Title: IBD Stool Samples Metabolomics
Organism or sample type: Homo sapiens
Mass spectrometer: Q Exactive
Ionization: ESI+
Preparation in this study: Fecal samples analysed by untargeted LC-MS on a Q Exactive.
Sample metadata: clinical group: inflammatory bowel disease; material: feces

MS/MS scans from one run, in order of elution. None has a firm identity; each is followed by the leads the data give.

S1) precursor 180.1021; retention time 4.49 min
93.0700 (int. 225) = C7H9+ loss of C3H5NO2; 107.0856 (int. 123) = C8H11+ loss of C2H3NO2; 110.0967 (int. 261) = C7H12N+ loss of C3H2O2; 111.9686 (int. 524); 112.9669 (int. 186); 120.0810 (int. 897) = C8H10N+ loss of C2H4O2; 121.0648 (int. 140) = C8H9O+ loss of C2H5NO; 121.0846 (int. 148); 121.0888 (int. 656) = C8H11N+•; 123.0807 (int. 805) = C8H11O+ loss of C2H3NO; 134.0967 (int. 215) = C9H12N+ loss of CH2O2; 135.1172 (int. 241); 136.0762 (int. 225) = C8H10NO+ loss of C2H4O; 136.1126 (int. 372) = C9H14N+ loss of CO2; 138.0918 (int. 1507) = C8H12NO+ loss of C2H2O; 162.0914 (int. 584) = C10H12NO+ loss of H2O; 164.0710 (int. 253) = C9H10NO2+ loss of CH4; 180.1023 (int. 9999) = precursor
Annotation: Composition C10H14NO2+; not identified further. This scan alone may not settle the call.

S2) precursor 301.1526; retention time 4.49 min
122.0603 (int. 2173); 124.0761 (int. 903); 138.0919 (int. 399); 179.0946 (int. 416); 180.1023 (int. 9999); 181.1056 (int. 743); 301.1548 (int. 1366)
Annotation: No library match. Formula candidates: C10H26N2O6P+ (83% of fragment height); C15H22N2NaO3+ (87% of fragment height). Low-mass fragments fit 124.0761 C7H10NO+, 122.0603 C7H8NO+.

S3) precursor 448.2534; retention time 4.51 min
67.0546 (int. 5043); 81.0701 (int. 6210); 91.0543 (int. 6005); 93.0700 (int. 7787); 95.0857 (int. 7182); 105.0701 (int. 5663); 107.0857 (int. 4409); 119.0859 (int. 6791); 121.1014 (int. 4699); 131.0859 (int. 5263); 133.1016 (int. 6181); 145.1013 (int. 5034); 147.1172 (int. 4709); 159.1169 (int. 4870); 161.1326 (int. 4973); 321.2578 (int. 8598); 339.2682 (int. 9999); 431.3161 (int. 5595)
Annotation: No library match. Formula candidates: C25H38NO4S+ (95% of fragment height). Low-mass fragments fit 161.1326 C12H17+, 159.1169 C12H15+, 147.1172 C11H15+, 145.1013 C11H13+, 133.1016 C10H13+, 131.0859 C10H11+, 121.1014 C9H13+, 119.0859 C9H11+, 107.0857 C8H11+, 105.0701 C8H9+, 95.0857 C7H11+, 93.0700 C7H9+, 91.0543 C7H7+, 81.0701 C6H9+, 67.0546 C5H7+. Commonly read as 91.0543 (benzyl or tropylium), though other structures fit.

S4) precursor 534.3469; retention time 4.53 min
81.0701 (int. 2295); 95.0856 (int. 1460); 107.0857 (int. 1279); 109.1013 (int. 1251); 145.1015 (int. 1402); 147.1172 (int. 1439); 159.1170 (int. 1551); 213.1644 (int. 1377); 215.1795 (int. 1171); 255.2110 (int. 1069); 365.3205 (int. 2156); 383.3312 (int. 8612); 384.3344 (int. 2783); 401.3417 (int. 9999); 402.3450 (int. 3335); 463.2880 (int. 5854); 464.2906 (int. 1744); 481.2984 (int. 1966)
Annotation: Likely formula C27H48O7S ([M+NH4]+, ion C27H52NO7S+).

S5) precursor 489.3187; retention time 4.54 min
76.0396 (int. 536); 93.0700 (int. 501) = C7H9+; 95.0856 (int. 900) = C7H11+; 97.1014 (int. 583) = C7H13+; 107.0856 (int. 609) = C8H11+; 123.1172 (int. 468) = C9H15+; 131.0861 (int. 334) = C10H11+; 135.1174 (int. 409) = C10H15+; 145.1017 (int. 548) = C11H13+; 157.1015 (int. 362) = C12H13+; 159.1168 (int. 521) = C12H15+; 165.0914 (int. 1186) = C10H13O2+; 187.1487 (int. 419) = C14H19+; 197.0813 (int. 425) = C10H13O4+; 253.1953 (int. 639) = C19H25+; 379.2998 (int. 567); 454.3322 (int. 1037); 489.3190 (int. 9999) = precursor
Annotation: Likely formula C27H46O6 ([M+Na]+, ion C27H46NaO6+). This ion alone may not settle the call.

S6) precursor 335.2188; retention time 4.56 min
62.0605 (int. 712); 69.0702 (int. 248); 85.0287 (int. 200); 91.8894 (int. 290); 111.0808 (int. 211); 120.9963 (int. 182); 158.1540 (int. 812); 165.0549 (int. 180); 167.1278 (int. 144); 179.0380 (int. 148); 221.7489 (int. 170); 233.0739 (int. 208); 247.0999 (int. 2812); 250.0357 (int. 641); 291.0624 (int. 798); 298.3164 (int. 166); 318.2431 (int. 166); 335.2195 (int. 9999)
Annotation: Ion formula probably C18H32NaO4+. This scan alone may not settle the call.

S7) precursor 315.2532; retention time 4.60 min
67.0546 (int. 5058) = C5H7+; 69.0702 (int. 2123) = C5H9+; 81.0701 (int. 9999) = C6H9+; 83.0857 (int. 2145) = C6H11+; 93.0700 (int. 1566) = C7H9+; 95.0856 (int. 9662) = C7H11+; 97.1014 (int. 1739) = C7H13+; 107.0858 (int. 1666) = C8H11+; 109.1014 (int. 6210) = C8H13+; 121.1015 (int. 3047) = C9H13+ loss of C9H22O4; 123.1171 (int. 3508) = C9H15+ loss of C9H20O4; 133.1015 (int. 1521) = C10H13+ loss of C8H22O4; 135.1172 (int. 2445) = C10H15+ loss of C8H20O4; 147.1171 (int. 1745) = C11H15+ loss of C7H20O4; 161.1326 (int. 1651) = C12H17+ loss of C6H18O4; 261.2214 (int. 2759) = C18H29O+ loss of 3 H2O; 279.2321 (int. 6078) = C18H31O2+ loss of 2 H2O; 280.2357 (int. 1489)
Annotation: Tentatively the lipid FA 18:1;O2 (C18H34O4, [M+H]+).

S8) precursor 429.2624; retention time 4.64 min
81.0702 (int. 602) = C6H9+; 85.0286 (int. 638) = C4H5O2+; 93.0700 (int. 628) = C7H9+; 95.0856 (int. 882) = C7H11+; 101.0598 (int. 648) = C5H9O2+; 107.0858 (int. 597) = C8H11+; 119.0859 (int. 936) = C9H11+; 121.1015 (int. 667) = C9H13+; 133.1015 (int. 645) = C10H13+; 138.0553 (int. 2768); 147.1176 (int. 553) = C11H15+; 159.1169 (int. 539) = C12H15+; 165.0915 (int. 825) = C10H13O2+; 168.0659 (int. 637); 355.2640 (int. 607) = C24H35O2+ loss of H3NaO3; 357.2708 (int. 2778); 375.2808 (int. 695); 429.2619 (int. 9999) = precursor
Annotation: Ion formula probably C24H38NaO5+. This ion alone may not settle the call.
